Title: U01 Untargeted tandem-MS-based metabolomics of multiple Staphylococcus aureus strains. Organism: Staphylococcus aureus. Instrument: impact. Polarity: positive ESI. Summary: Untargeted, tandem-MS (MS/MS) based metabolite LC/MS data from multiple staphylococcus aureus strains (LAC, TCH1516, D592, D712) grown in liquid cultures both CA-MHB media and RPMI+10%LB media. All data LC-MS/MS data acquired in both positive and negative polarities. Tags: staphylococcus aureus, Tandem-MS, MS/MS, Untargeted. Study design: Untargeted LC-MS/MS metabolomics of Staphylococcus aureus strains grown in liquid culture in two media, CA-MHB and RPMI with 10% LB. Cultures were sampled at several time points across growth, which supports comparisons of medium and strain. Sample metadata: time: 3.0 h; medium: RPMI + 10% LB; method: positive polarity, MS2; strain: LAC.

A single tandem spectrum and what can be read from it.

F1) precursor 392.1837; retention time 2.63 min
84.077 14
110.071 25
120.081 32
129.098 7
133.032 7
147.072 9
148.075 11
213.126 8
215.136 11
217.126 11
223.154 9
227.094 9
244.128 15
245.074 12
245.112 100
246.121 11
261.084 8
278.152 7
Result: Fragments with one fitting formula: 120.081 C8H10N+. Ranked ion formulas (unconfirmed): C16H30N3O6S+ (83% of fragment height). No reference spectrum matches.
